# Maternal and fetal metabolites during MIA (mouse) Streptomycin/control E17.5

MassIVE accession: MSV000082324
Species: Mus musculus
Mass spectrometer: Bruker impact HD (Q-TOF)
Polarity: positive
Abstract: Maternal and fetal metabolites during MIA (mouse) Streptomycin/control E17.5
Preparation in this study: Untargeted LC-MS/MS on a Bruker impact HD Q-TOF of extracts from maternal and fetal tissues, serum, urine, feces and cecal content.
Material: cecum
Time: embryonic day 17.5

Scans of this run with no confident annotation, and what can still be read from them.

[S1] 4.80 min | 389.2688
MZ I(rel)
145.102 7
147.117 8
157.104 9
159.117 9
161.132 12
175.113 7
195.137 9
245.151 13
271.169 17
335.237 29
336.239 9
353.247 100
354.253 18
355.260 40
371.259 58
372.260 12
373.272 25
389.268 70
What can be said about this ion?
Tentatively 7-Ketodeoxycholic acid, CC(CCC(=O)O)C1CCC2C3C(=O)CC4CC(O)CCC4(C)C3CC(O)C12C (C24H38O5, [M+H-H2O]+).
Ranked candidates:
- 7-Ketodeoxycholic acid, CC(CCC(=O)O)C1CCC2C3C(=O)CC4CC(O)CCC4(C)C3CC(O)C12C as [M+H-H2O]+ 0.69
- CC(CCC(=O)O)C1CCC2C3=CCC4CC(O)CCC4(C)C3=CC(O)C21C as [M+H]+ 0.04
- none of these 0.27
Annotated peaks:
- 145.102 C11H13+
- 147.117 C11H15+
- 159.117 C12H15+
- 161.132 C12H17+
- 175.113 C12H15O+
- 195.137 C12H19O2+
- 271.169 C18H23O2+
- 335.237 C24H31O+ (3 H2O lost)
- 353.247 C24H33O2+ (2 H2O lost)
- 371.259 C24H35O3+ (H2O lost)
- 389.268 C24H37O4+ precursor

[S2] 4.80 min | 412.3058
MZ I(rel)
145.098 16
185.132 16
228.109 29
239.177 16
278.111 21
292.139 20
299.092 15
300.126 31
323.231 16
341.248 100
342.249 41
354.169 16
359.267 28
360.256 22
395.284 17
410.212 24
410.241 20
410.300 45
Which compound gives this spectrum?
Tentative composition C23H42NO5+. Some main peaks are unassigned, so the spectrum may be mixed.

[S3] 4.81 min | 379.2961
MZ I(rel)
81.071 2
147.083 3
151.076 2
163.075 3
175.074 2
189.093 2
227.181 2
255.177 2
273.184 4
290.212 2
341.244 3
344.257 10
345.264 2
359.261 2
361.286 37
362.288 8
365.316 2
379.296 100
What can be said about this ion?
C22H39N2O3+; most likely C22H38N2O3 as [M+H]+. No structure assigned.
Annotated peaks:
- 81.071 C6H9+
- 151.076 C9H11O2+
- 163.075 C10H11O2+
- 290.212 C18H28NO2+ (C4H11NO lost)
- 344.257 C22H34NO2+ (H2O + NH3 lost)
- 361.286 C22H37N2O2+ (H2O lost)
- 379.296 C22H39N2O3+ precursor

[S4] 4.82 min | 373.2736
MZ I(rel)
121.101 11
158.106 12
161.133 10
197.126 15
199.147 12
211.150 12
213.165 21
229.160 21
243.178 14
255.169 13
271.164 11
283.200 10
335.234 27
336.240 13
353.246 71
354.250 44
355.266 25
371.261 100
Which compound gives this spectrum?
Ion formula C24H37O3+; adduct and structure open.

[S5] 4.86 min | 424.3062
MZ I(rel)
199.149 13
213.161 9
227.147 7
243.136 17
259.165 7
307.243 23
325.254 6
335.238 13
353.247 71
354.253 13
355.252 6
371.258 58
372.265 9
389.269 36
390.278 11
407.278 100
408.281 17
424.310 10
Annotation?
[M+NH4]+ of C24H38O5, probably 3-alpha-7-beta-12-keto, CC(CCC(=O)O)C1CCC2C3C(O)CC4CC(O)CCC4(C)C3CC(=O)C12C. Likely class: Steroids and steroid derivatives.
Ranked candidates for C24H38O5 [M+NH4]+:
- 3-alpha-7-beta-12-keto, CC(CCC(=O)O)C1CCC2C3C(O)CC4CC(O)CCC4(C)C3CC(=O)C12C 0.77
- none of these 0.23
Annotated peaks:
- 199.149 C15H19+
- 307.243 C23H31+
- 325.254 C23H33O+ (CH9NO4 lost)
- 335.238 C24H31O+ (H11NO4 lost)
- 353.247 C24H33O2+ (H9NO3 lost)
- 371.258 C24H35O3+ (2 H2O + NH3 lost)
- 389.269 C24H37O4+ (H2O + NH3 lost)
- 407.278 C24H39O5+ (NH3 lost)
- 424.310 C24H42NO5+ precursor

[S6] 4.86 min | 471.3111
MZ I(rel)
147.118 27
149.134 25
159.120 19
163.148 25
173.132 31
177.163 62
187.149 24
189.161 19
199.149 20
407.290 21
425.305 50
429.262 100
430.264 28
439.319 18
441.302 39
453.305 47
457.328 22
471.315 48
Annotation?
Tentative composition C29H43O5+.
Annotated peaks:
- 147.118 C11H15+
- 163.148 C12H19+
- 173.132 C13H17+
- 177.163 C13H21+
- 187.149 C14H19+
- 199.149 C15H19+
- 425.305 C28H41O3+ (CH2O2 lost)
- 429.262 C26H37O5+ (C3H6 lost)
- 441.302 C28H41O4+ (CH2O lost)
- 471.315 C29H43O5+ precursor

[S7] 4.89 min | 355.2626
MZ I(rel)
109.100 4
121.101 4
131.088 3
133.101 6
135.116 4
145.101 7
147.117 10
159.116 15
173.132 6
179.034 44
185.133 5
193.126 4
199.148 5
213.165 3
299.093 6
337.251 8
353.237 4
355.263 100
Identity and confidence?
Ion formula C24H35O2+; adduct and structure open. May be an in-source fragment.
Annotated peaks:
- 109.100 C8H13+
- 121.101 C9H13+
- 133.101 C10H13+
- 135.116 C10H15+
- 145.101 C11H13+
- 147.117 C11H15+
- 159.116 C12H15+
- 173.132 C13H17+
- 185.133 C14H17+
- 199.148 C15H19+
- 213.165 C16H21+
- 337.251 C24H33O+ (H2O lost)
- 355.263 C24H35O2+ precursor

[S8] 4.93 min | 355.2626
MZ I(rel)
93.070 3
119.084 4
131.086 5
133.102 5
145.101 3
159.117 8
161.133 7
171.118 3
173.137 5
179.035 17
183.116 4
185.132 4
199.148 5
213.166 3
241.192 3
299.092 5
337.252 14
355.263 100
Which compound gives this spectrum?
Ion formula C24H35O2+; adduct and structure open. May be an in-source fragment.
Annotated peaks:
- 93.070 C7H9+
- 131.086 C10H11+
- 133.102 C10H13+
- 145.101 C11H13+
- 159.117 C12H15+
- 161.133 C12H17+
- 183.116 C14H15+
- 185.132 C14H17+
- 199.148 C15H19+
- 337.252 C24H33O+ (H2O lost)
- 355.263 C24H35O2+ precursor

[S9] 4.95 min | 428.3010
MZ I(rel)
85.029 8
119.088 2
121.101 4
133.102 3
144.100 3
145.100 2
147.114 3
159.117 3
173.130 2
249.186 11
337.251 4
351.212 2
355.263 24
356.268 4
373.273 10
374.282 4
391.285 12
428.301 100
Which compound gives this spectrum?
Tentative composition C23H42NO6+. The call may need more than this one scan.

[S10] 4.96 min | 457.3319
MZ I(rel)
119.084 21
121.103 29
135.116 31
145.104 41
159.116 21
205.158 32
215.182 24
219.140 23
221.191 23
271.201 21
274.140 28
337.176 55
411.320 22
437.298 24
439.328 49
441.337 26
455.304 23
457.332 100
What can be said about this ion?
Tentative composition C29H45O4+.

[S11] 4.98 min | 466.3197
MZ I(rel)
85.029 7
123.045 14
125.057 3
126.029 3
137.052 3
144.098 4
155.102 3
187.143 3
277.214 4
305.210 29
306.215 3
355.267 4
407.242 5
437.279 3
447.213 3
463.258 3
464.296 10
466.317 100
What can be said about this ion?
Tentative composition C26H44NO6+. A better scan would help confirm this.
Annotated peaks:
- 85.029 C4H5O2+
- 123.045 C7H7O2+
- 305.210 C19H29O3+
- 407.242 C23H35O6+ (C3H9N lost)
- 466.317 C26H44NO6+ precursor

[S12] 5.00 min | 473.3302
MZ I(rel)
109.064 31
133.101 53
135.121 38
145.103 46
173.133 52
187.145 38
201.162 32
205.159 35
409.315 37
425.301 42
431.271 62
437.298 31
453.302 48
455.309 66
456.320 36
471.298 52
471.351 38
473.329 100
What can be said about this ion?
Tentative composition C29H45O5+. A better scan would help confirm this. Some main peaks are unassigned, so the spectrum may be mixed.

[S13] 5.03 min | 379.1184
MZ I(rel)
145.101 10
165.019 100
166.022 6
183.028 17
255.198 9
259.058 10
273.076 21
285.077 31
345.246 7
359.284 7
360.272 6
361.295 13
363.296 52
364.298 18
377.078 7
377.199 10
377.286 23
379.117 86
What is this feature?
Tentative composition C22H19O6+.
Annotated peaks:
- 145.101 C11H13+
- 165.019 C8H5O4+
- 183.028 C8H7O5+
- 259.058 C14H11O5+
- 273.076 C15H13O5+
- 285.077 C16H13O5+ (C6H6O lost)
- 379.117 C22H19O6+ precursor

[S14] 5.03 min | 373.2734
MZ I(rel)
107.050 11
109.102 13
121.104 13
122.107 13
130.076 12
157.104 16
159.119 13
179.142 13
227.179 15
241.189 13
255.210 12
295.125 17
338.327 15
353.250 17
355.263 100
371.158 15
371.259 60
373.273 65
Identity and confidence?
Tentative composition C24H37O3+.

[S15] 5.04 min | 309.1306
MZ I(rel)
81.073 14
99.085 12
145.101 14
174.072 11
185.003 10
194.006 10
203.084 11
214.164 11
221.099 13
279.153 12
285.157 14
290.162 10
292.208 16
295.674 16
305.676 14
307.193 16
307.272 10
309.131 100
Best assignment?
Tentative composition C14H22NaO6+. This ion alone may not settle the call.

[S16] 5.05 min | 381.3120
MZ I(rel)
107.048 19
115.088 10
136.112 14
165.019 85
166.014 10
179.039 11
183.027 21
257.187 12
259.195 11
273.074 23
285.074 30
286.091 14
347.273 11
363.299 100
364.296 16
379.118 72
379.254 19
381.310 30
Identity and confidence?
Tentative composition C22H41N2O3+. Some main peaks are unassigned, so the spectrum may be mixed.

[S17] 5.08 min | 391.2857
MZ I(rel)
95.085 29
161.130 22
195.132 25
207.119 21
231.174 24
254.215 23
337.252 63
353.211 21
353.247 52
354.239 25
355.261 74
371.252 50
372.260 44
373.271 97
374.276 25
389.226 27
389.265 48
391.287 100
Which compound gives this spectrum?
C24H39O4+; most likely C24H38O4 as [M+H]+. No structure assigned.

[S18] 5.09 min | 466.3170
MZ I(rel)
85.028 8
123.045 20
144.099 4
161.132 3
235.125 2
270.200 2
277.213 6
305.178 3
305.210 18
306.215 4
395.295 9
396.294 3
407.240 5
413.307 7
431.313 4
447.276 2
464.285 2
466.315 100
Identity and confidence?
Tentative composition C26H44NO6+.
Annotated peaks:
- 85.028 C4H5O2+
- 123.045 C7H7O2+
- 161.132 C12H17+
- 305.210 C19H29O3+
- 407.240 C23H35O6+ (C3H9N lost)
- 466.315 C26H44NO6+ precursor

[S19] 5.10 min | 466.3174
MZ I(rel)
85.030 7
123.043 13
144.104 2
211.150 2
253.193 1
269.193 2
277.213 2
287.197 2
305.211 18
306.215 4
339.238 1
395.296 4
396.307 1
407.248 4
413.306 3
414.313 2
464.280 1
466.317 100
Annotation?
Tentative composition C26H44NO6+.

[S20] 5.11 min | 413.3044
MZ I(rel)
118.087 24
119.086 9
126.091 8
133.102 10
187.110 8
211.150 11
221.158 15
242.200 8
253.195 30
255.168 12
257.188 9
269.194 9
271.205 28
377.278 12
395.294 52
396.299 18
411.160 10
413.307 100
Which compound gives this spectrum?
Ion formula C27H41O3+; adduct and structure open.

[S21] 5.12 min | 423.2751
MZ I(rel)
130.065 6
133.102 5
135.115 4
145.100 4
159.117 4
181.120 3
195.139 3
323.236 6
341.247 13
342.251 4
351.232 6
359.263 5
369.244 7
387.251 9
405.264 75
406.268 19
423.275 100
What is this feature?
C24H39O6+; most likely C24H38O6 as [M+H]+. No structure assigned.
Annotated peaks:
- 133.102 C10H13+
- 159.117 C12H15+
- 195.139 C12H19O2+
- 323.236 C23H31O+
- 341.247 C23H33O2+ (CH6O4 lost)
- 351.232 C24H31O2+ (H8O4 lost)
- 369.244 C24H33O3+ (3 H2O lost)
- 387.251 C24H35O4+ (2 H2O lost)
- 405.264 C24H37O5+ (H2O lost)
- 423.275 C24H39O6+ precursor

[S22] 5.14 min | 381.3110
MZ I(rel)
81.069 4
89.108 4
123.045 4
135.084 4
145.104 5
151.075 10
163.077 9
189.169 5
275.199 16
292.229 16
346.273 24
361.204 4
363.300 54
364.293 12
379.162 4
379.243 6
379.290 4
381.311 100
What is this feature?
C22H41N2O3+; most likely C22H40N2O3 as [M+H]+. No structure assigned.
Annotated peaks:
- 81.069 C6H9+
- 89.108 C4H13N2+
- 123.045 C7H7O2+
- 151.075 C9H11O2+
- 292.229 C18H30NO2+ (C4H11NO lost)
- 346.273 C22H36NO2+ (H2O + NH3 lost)
- 363.300 C22H39N2O2+ (H2O lost)
- 381.311 C22H41N2O3+ precursor

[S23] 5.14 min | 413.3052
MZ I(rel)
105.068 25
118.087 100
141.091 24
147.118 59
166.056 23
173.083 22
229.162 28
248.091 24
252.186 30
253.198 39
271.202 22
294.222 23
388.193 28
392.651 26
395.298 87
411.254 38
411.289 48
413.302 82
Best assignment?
Ion formula C27H41O3+; adduct and structure open. A better scan would help confirm this. Some main peaks are unassigned, so the spectrum may be mixed.

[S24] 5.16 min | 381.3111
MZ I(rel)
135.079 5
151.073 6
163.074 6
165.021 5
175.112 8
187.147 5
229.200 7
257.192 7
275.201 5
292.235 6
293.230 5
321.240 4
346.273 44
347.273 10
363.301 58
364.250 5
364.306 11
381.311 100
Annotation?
Tentative composition C22H41N2O3+.
Annotated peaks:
- 135.079 C9H11O+
- 163.074 C10H11O2+
- 175.112 C12H15O+
- 187.147 C14H19+
- 346.273 C22H36NO2+ (H2O + NH3 lost)
- 363.301 C22H39N2O2+ (H2O lost)
- 381.311 C22H41N2O3+ precursor

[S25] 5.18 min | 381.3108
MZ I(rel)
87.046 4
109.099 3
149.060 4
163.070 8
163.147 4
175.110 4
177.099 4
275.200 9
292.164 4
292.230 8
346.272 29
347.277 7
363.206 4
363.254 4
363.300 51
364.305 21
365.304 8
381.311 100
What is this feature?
C22H41N2O3+; most likely C22H40N2O3 as [M+H]+. No structure assigned.
Annotated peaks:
- 149.060 C9H9O2+
- 163.147 C12H19+
- 346.272 C22H36NO2+ (H2O + NH3 lost)
- 363.300 C22H39N2O2+ (H2O lost)
- 381.311 C22H41N2O3+ precursor
